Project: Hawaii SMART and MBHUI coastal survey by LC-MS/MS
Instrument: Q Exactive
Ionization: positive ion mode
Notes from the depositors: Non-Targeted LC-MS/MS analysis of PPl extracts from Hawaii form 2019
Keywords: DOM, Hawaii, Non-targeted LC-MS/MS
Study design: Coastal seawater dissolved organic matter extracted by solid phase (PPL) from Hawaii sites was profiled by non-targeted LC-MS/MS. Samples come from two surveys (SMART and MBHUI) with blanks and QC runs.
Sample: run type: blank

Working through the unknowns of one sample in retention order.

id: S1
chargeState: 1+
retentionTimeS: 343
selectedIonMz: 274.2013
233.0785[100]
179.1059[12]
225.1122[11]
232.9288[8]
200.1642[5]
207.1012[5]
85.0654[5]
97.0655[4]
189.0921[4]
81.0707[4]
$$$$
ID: Tentative composition C14H28NO4+. This ion alone may not settle the call. Much of the strong signal is not assigned to this ion.

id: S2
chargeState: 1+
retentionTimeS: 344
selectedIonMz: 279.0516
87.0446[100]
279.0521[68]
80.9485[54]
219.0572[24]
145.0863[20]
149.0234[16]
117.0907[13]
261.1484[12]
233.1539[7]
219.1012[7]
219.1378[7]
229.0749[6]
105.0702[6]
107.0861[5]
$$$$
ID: Low-mass fragments fit 149.0234 C8H5O3+, 107.0861 C8H11+, 105.0702 C8H9+, 87.0446 C4H7O2+. Commonly read as 149.0234 (phthalate), though other structures fit. No confident formula. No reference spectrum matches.

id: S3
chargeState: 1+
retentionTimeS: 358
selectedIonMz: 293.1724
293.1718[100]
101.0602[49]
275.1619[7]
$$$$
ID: Tentative composition C15H26NaO4+.
Fragment ions: 101.0602 C5H9O2+; 275.1619 C15H24NaO3+; 293.1718 C15H26NaO4+ precursor

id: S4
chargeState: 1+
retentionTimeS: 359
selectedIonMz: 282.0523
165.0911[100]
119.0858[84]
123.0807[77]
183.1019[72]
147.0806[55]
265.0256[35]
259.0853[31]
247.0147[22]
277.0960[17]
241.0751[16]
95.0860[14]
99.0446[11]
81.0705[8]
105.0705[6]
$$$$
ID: Losses from the precursor: NH3 to 265.0256. Tentative formulas, best first: C12H13NO5P+ (56% of fragment height); C13H13ClNO4+ (56% of fragment height). If C12H13NO5P+: assigned ions: 165.0911 C10H13O2+, 147.0806 C10H11O+, 123.0807 C8H11O+, 119.0858 C9H11+, 105.0705 C8H9+, 99.0446 C5H7O2+, 81.0705 C6H9+. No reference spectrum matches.

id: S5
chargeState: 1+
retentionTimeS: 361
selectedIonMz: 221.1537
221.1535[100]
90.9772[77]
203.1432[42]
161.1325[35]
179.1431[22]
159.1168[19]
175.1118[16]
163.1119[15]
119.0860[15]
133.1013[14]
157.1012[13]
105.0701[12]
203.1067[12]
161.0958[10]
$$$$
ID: The ion is C14H21O2+.
Fragment ions: 105.0701 C8H9+; 119.0860 C9H11+; 133.1013 C10H13+; 157.1012 C12H13+; 159.1168 C12H15+; 161.0958 C11H13O+; 161.1325 C12H17+; 163.1119 C11H15O+; 175.1118 C12H15O+; 179.1431 C12H19O+; 203.1432 C14H19O+; 221.1535 C14H21O2+ precursor

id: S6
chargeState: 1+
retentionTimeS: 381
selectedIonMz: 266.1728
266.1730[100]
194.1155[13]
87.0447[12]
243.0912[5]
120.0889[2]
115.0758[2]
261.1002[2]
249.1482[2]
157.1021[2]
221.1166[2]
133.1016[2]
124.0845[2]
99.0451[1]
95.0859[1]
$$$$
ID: Tentative composition C13H25NNaO3+.
Fragment ions: 87.0447 C4H7O2+; 95.0859 C7H11+; 99.0451 C5H7O2+; 115.0758 C6H11O2+; 133.1016 C10H13+; 157.1021 C12H13+; 194.1155 C9H17NNaO2+; 266.1730 C13H25NNaO3+ precursor

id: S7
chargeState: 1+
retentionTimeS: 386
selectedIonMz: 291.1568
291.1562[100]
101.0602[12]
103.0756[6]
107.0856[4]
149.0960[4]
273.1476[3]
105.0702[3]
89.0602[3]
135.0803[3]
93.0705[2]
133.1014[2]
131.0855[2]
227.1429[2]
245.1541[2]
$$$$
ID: Tentative composition C15H24NaO4+.
Fragment ions: 93.0705 C7H9+; 101.0602 C5H9O2+; 103.0756 C5H11O2+; 105.0702 C8H9+; 107.0856 C8H11+; 131.0855 C10H11+; 133.1014 C10H13+; 135.0803 C9H11O+; 149.0960 C10H13O+; 273.1476 C15H22NaO3+; 291.1562 C15H24NaO4+ precursor

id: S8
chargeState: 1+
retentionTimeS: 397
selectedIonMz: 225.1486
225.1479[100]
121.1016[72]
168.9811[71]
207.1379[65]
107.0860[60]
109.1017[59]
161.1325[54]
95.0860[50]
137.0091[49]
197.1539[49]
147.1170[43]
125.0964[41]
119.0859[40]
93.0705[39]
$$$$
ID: Likely formula C13H20O3 ([M+H]+, ion C13H21O3+).
Fragment ions: 93.0705 C7H9+; 95.0860 C7H11+; 107.0860 C8H11+; 109.1017 C8H13+; 119.0859 C9H11+; 121.1016 C9H13+; 125.0964 C8H13O+; 147.1170 C11H15+; 161.1325 C12H17+; 197.1539 C12H21O2+; 207.1379 C13H19O2+; 225.1479 C13H21O3+ precursor

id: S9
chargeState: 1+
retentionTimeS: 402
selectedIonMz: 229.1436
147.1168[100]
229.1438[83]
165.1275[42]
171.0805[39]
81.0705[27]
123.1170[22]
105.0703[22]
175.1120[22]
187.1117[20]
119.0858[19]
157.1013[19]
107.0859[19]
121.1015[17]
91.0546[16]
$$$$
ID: Probably FA 12:2;O2, C12H20O4, as [M+H]+.
Fragment ions: 81.0705 C6H9+; 91.0546 C7H7+; 105.0703 C8H9+; 107.0859 C8H11+; 119.0858 C9H11+; 121.1015 C9H13+; 123.1170 C9H15+; 147.1168 C11H15+; 157.1013 C12H13+; 165.1275 C11H17O+; 175.1120 C12H15O+; 229.1438 C12H21O4+ precursor

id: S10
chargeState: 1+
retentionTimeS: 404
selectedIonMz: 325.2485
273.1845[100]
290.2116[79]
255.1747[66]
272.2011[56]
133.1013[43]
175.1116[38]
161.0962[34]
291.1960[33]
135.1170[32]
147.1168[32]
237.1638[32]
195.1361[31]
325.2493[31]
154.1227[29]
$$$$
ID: Likely formula C18H32N2O3 ([M+H]+, ion C18H33N2O3+). This scan alone may not settle the call.
Fragment ions: 133.1013 C10H13+; 135.1170 C10H15+; 147.1168 C11H15+; 154.1227 C9H16NO+; 161.0962 C11H13O+; 175.1116 C12H15O+; 272.2011 C18H26NO+; 290.2116 C18H28NO2+; 325.2493 C18H33N2O3+ precursor

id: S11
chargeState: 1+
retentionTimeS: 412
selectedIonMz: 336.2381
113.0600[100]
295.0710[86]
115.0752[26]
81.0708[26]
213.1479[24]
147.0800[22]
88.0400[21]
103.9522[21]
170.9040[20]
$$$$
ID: Tentative composition C16H34NO6+. This ion alone may not settle the call.
Fragment ions: 81.0708 C6H9+; 88.0400 C3H6NO2+; 113.0600 C6H9O2+; 115.0752 C6H11O2+; 147.0800 C10H11O+

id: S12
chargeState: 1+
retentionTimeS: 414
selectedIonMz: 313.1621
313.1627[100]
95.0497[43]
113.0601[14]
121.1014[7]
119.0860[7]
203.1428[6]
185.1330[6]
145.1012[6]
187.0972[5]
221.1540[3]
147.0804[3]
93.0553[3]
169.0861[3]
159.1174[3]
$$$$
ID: Tentative composition C14H26NaO6+. This ion alone may not settle the call.
Fragment ions: 93.0553 C3H9O3+; 95.0497 C6H7O+; 113.0601 C6H9O2+; 119.0860 C9H11+; 121.1014 C9H13+; 145.1012 C11H13+; 147.0804 C10H11O+; 159.1174 C12H15+; 169.0861 C9H13O3+; 187.0972 C9H15O4+; 221.1540 C14H21O2+; 313.1627 C14H26NaO6+ precursor

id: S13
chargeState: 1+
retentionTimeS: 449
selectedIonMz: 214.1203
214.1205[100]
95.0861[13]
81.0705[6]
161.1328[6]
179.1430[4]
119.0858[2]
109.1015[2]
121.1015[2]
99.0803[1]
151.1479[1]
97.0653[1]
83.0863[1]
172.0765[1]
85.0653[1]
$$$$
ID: [M+Na]+ of C12H17NO; best candidate, uncertain: DEET, CCN(CC)C(=O)c1cccc(C)c1. This ion alone may not settle the call.
Fragment ions: 81.0705 C6H9+; 83.0863 C6H11+; 85.0653 C5H9O+; 95.0861 C7H11+; 97.0653 C6H9O+; 99.0803 C6H11O+; 109.1015 C8H13+; 119.0858 C9H11+; 121.1015 C9H13+; 161.1328 C12H17+; 214.1205 C12H17NNaO+ precursor

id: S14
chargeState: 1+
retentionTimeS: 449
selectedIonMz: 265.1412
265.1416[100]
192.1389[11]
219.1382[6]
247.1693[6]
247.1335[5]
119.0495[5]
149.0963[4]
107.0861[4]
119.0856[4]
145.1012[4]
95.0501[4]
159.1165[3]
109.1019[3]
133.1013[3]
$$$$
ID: The ion is C13H22NaO4+. Class: Fatty Acyls. This ion alone may not settle the call.
Fragment ions: 95.0501 C6H7O+; 107.0861 C8H11+; 109.1019 C8H13+; 119.0495 C8H7O+; 119.0856 C9H11+; 133.1013 C10H13+; 145.1012 C11H13+; 149.0963 C10H13O+; 159.1165 C12H15+; 265.1416 C13H22NaO4+ precursor

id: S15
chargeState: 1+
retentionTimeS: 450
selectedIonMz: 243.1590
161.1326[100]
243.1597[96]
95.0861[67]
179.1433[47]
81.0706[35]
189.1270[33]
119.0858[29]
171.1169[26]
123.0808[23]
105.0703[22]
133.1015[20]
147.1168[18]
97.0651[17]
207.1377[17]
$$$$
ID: A weak lead: FA 13:2;O2, C13H22O4, [M+H]+.
Fragment ions: 81.0706 C6H9+; 95.0861 C7H11+; 97.0651 C6H9O+; 105.0703 C8H9+; 119.0858 C9H11+; 123.0808 C8H11O+; 133.1015 C10H13+; 147.1168 C11H15+; 161.1326 C12H17+; 171.1169 C13H15+; 179.1433 C12H19O+; 207.1377 C13H19O2+; 243.1597 C13H23O4+ precursor

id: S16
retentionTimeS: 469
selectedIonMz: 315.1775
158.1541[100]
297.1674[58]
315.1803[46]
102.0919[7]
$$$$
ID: Losses from the precursor: H2O to 297.1674. Low-mass fragments fit 158.1541 C9H20NO+, 102.0919 C5H12NO+. No confident formula. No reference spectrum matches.

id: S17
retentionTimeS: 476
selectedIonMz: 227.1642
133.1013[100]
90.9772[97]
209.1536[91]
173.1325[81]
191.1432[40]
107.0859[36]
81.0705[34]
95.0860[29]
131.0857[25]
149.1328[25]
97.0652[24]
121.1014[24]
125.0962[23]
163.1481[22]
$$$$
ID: Likely formula C13H22O3 ([M+H]+, ion C13H23O3+).
Candidates for C13H22O3 [M+H]+, with the chance of each: tridecane-2,7,12-trione, CC(=O)CCCCC(=O)CCCCC(C)=O: 0.21; not listed: 0.79
Fragment ions: 81.0705 C6H9+; 95.0860 C7H11+; 97.0652 C6H9O+; 107.0859 C8H11+; 121.1014 C9H13+; 125.0962 C8H13O+; 131.0857 C10H11+; 133.1013 C10H13+; 149.1328 C11H17+; 163.1481 C12H19+; 173.1325 C13H17+; 191.1432 C13H19O+; 209.1536 C13H21O2+

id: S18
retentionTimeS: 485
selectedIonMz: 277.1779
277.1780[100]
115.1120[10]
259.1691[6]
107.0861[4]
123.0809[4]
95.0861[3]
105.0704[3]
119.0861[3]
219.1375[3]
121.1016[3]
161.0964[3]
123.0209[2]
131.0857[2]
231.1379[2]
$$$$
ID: Losses from the precursor: H2O to 259.1691, C2H6O to 231.1379. Low-mass fragments fit 123.0809 C8H11O+, 121.1016 C9H13+, 115.1120 C7H15O+, 107.0861 C8H11+, 95.0861 C7H11+. No confident formula. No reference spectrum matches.

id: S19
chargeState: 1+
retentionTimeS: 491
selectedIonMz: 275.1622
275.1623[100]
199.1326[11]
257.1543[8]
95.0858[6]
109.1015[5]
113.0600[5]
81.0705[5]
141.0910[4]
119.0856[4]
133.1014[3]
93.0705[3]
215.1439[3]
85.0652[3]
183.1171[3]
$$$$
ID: Tentative composition C15H24NaO3+. This ion alone may not settle the call.
Fragment ions: 81.0705 C6H9+; 85.0652 C5H9O+; 93.0705 C7H9+; 95.0858 C7H11+; 109.1015 C8H13+; 113.0600 C6H9O2+; 119.0856 C9H11+; 133.1014 C10H13+; 141.0910 C8H13O2+; 183.1171 C14H15+; 199.1326 C11H19O3+; 215.1439 C15H19O+; 275.1623 C15H24NaO3+ precursor

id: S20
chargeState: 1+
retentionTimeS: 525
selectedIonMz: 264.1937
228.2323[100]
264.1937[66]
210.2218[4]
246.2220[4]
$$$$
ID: The ion is C14H27NNaO2+. This ion alone may not settle the call. Much of the strong signal is not assigned to this ion.

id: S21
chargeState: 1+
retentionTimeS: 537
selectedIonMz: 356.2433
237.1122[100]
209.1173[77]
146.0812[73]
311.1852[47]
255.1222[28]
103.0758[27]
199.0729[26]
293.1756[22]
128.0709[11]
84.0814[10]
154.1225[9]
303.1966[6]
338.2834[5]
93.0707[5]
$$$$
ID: Tentative composition C19H34NO5+.
Fragment ions: 93.0707 C7H9+; 103.0758 C5H11O2+; 154.1225 C9H16NO+; 209.1173 C12H17O3+; 293.1756 C17H25O4+; 303.1966 C19H27O3+

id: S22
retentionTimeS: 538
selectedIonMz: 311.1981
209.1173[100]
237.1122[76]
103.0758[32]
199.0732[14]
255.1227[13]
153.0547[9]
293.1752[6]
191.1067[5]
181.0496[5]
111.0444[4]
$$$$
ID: Tentative composition C14H32O5P+. The call may need more than this one scan. Much of the strong signal is not assigned to this ion.

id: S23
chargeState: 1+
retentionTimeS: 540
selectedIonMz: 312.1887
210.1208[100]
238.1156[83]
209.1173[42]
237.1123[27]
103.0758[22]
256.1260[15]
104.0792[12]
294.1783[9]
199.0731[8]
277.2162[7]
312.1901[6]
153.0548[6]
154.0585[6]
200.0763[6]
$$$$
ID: Tentative composition C17H27O5+. The selected precursor is its M+1 isotope peak.

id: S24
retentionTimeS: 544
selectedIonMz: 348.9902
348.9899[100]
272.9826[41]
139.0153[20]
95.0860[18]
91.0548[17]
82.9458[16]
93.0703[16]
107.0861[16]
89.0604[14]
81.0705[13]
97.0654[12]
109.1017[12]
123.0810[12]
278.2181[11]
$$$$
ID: Tentative composition C9H18Cl3NaO4P+. This ion alone may not settle the call.
Fragment ions: 81.0705 C6H9+; 91.0548 C7H7+; 93.0703 C7H9+; 95.0860 C7H11+; 97.0654 C6H9O+; 107.0861 C8H11+; 109.1017 C8H13+; 123.0810 C8H11O+; 348.9899 C9H18Cl3NaO4P+ precursor

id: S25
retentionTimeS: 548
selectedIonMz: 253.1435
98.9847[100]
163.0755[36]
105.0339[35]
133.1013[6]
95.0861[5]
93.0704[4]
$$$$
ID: Likely formula C14H20O4 ([M+H]+, ion C14H21O4+). Much of the strong signal is not assigned to this ion.

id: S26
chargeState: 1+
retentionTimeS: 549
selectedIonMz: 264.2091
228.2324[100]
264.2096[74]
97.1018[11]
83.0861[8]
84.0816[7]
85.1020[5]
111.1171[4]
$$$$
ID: Tentative composition C14H31ClNO+.
Fragment ions: 83.0861 C6H11+; 84.0816 C5H10N+; 85.1020 C6H13+; 97.1018 C7H13+; 111.1171 C8H15+; 228.2324 C14H30NO+; 264.2096 C14H31ClNO+ precursor

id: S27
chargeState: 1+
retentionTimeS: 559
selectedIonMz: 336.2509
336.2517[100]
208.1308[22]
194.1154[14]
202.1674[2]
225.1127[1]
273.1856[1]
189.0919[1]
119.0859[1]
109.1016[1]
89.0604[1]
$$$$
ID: Tentative composition C18H35NNaO3+. This ion alone may not settle the call.
Fragment ions: 109.1016 C8H13+; 119.0859 C9H11+; 194.1154 C9H17NNaO2+; 208.1308 C10H19NNaO2+; 336.2517 C18H35NNaO3+ precursor

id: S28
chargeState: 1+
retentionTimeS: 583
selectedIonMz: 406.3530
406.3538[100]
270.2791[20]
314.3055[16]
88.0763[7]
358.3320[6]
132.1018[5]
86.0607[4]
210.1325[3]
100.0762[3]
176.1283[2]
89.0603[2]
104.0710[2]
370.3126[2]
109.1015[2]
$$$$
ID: Tentative composition C22H48NO5+.
Candidates for C22H48NO5 [M]+, with the chance of each: CCCCCCCCCCCCCC[N+](CCO)(CC(O)CO)CC(O)CO (in silico): 0.12; not listed: 0.88
Fragment ions: 86.0607 C4H8NO+; 88.0763 C4H10NO+; 100.0762 C5H10NO+; 104.0710 C4H10NO2+; 109.1015 C8H13+; 132.1018 C6H14NO2+; 176.1283 C8H18NO3+; 270.2791 C17H36NO+; 314.3055 C19H40NO2+; 358.3320 C21H44NO3+; 406.3538 C22H48NO5+ precursor

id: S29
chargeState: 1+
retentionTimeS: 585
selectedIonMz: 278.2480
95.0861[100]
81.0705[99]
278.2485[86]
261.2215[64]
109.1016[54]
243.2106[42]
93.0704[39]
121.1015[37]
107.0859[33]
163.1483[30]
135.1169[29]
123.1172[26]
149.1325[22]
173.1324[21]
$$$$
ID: Probably FA 18:3 amide, C18H31NO, as [M+H]+.
Fragment ions: 81.0705 C6H9+; 93.0704 C7H9+; 95.0861 C7H11+; 107.0859 C8H11+; 109.1016 C8H13+; 121.1015 C9H13+; 123.1172 C9H15+; 135.1169 C10H15+; 149.1325 C11H17+; 163.1483 C12H19+; 243.2106 C18H27+; 261.2215 C18H29O+; 278.2485 C18H32NO+ precursor
